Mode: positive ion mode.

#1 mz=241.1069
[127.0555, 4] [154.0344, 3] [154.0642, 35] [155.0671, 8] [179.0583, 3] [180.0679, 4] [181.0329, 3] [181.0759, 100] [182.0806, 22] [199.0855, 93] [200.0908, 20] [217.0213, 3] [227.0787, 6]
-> [M+H]+ of C13H12N4O; best candidate, uncertain: 1-methyl-9H-pyrido[3,4-b]indole-3-carbohydrazide, Cc1nc(C(=O)NN)cc2c1[nH]c1ccccc12. Observed at 116 s.
Structure candidates for C13H12N4O [M+H]+, most likely first: 55% 1-methyl-9H-pyrido[3,4-b]indole-3-carbohydrazide, Cc1nc(C(=O)NN)cc2c1[nH]c1ccccc12; 45% not listed
Annotated peaks: 154.0642 = C11H8N+ (loss of C2H5N3O); 181.0759 = C12H9N2+ (loss of CH4N2O); 199.0855 = C12H11N2O+ (loss of CH2N2)

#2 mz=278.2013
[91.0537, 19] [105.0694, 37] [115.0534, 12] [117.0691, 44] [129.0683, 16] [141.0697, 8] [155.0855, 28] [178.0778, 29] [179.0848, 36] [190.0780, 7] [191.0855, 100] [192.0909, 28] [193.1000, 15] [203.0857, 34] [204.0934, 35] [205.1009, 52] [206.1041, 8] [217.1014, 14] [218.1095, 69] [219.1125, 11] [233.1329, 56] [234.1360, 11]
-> Probably not a sample metabolite as such: calcium adduct ion, CaC12H32NO3+. Observed at 185 s.

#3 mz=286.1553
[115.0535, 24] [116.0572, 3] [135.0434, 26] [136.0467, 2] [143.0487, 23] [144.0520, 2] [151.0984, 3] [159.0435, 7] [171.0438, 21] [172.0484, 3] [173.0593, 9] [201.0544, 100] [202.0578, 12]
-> Best ion formula, uncertain: C16H20N3O2+. Observed at 248 s.
Annotated peaks: 115.0535 = C9H7+; 135.0434 = C8H7O2+; 143.0487 = C10H7O+; 159.0435 = C10H7O2+; 171.0438 = C11H7O2+; 173.0593 = C11H9O2+

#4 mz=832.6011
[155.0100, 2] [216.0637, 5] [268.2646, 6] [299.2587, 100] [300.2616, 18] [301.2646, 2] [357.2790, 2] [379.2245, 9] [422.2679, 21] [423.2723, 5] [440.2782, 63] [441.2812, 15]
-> Best ion formula, uncertain: C45H87NO10P+. Observed at 289 s.
Structure candidates for C45H86NO10P [M+H]+, most likely first: 43% CCCCCCCCC=CCCCCCCCCCCCCCC(=O)NC(COP(=O)(O)OCC(O)COC(=O)CCCCCCCCCCCCCC)C(=O)O; 57% not listed
Annotated peaks: 268.2646 = C17H34NO+; 299.2587 = C18H35O3+

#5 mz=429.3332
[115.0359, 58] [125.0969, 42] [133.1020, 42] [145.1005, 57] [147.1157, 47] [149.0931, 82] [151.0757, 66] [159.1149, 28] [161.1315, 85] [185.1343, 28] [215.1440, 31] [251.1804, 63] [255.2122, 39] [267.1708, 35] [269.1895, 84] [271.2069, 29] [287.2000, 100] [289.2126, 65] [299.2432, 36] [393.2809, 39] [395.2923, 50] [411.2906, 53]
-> Best ion formula, uncertain: C28H45O3+. A better scan would help confirm this. Observed at 405 s.
Annotated peaks: 125.0969 = C8H13O+; 133.1020 = C10H13+; 145.1005 = C11H13+; 147.1157 = C11H15+; 151.0757 = C9H11O2+; 159.1149 = C12H15+; 161.1315 = C12H17+; 185.1343 = C14H17+; 215.1440 = C15H19O+; 255.2122 = C19H27+; 269.1895 = C19H25O+; 271.2069 = C19H27O+; 287.2000 = C19H27O2+; 289.2126 = C19H29O2+; 395.2923 = C27H39O2+ (loss of CH6O)

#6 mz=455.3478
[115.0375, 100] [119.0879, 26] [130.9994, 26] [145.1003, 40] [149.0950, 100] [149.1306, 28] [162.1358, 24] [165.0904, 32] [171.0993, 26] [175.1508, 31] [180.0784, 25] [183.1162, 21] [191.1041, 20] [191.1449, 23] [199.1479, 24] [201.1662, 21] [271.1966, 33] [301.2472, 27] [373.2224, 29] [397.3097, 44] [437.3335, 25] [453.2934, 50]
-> Best ion formula, uncertain: C30H47O3+. Observed at 435 s.
Annotated peaks: 115.0375 = C5H7O3+; 145.1003 = C11H13+; 149.0950 = C10H13O+; 149.1306 = C11H17+; 165.0904 = C10H13O2+; 183.1162 = C14H15+; 191.1449 = C13H19O+; 199.1479 = C15H19+; 397.3097 = C27H41O2+ (loss of C3H6O)

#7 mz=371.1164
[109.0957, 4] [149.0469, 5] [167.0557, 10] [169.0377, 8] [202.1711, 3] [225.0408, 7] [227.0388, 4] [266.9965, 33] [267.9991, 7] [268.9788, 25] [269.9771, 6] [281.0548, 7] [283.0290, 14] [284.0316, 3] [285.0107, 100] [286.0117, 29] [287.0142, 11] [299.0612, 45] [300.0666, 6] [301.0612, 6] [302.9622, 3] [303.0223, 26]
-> Reads as siloxane background ion. Observed at 603 s.

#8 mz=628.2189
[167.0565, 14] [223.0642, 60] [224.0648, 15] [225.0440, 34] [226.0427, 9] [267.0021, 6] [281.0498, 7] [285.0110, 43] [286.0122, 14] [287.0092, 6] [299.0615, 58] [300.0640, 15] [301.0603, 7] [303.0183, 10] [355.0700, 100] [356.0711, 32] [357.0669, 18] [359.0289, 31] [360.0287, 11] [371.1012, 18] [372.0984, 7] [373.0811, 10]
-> Reads as siloxane background ion. Observed at 686 s.

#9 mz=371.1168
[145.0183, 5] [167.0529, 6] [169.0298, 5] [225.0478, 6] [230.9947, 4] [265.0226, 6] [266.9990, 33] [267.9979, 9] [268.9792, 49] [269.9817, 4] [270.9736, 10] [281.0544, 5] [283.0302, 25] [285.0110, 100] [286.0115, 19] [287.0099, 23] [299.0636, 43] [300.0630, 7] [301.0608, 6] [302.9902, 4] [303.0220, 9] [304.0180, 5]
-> Reads as siloxane background ion. Observed at 686 s.

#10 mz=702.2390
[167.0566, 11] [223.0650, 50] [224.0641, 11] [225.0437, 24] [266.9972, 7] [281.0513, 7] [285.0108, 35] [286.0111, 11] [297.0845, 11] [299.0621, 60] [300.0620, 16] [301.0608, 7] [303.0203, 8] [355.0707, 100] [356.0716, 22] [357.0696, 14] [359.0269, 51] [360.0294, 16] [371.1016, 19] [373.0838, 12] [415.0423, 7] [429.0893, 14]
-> Reads as siloxane background ion. Observed at 754 s.

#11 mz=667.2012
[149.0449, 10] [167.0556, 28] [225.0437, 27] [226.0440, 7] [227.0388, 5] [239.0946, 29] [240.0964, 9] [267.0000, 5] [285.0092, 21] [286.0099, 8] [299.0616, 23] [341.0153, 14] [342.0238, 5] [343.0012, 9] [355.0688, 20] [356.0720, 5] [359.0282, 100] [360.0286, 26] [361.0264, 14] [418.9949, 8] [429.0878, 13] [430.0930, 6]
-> Reads as siloxane background ion. Observed at 754 s.

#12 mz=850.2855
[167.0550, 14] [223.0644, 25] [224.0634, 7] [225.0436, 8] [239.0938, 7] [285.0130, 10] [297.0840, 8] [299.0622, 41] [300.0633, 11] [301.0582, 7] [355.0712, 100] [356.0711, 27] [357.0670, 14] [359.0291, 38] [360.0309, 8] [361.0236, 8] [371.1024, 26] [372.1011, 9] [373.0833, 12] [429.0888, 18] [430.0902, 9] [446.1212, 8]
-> Reads as siloxane background ion. Observed at 857 s.

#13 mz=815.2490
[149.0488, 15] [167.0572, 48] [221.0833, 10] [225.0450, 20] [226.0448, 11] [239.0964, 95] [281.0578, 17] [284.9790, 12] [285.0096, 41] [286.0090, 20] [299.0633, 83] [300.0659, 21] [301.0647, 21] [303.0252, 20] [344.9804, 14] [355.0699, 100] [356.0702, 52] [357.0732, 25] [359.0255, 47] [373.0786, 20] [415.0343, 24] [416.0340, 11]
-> Reads as siloxane background ion. Observed at 858 s.

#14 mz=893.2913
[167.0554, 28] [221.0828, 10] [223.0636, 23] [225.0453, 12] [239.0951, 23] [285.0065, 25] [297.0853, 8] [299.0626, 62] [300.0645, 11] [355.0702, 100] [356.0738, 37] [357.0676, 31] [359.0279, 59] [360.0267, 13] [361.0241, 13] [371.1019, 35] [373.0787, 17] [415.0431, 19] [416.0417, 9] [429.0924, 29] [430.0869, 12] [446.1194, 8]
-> Reads as siloxane background ion. Observed at 858 s.

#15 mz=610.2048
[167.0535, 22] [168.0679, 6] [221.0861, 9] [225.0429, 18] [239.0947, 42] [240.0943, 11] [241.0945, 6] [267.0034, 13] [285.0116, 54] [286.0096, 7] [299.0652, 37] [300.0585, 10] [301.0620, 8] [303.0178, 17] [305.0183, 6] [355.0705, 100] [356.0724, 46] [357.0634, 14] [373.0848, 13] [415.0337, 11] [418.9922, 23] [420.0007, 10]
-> Reads as siloxane background ion. Observed at 919 s.

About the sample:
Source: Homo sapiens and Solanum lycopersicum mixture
Instrument: maXis
Study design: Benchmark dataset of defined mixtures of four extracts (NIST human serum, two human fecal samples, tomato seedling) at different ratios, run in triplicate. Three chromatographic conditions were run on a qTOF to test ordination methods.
Serum percent: 0
Material: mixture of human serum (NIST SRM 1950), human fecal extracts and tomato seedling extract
Extract: 70/30 methanol/water, SPE Oasis HLB
Study: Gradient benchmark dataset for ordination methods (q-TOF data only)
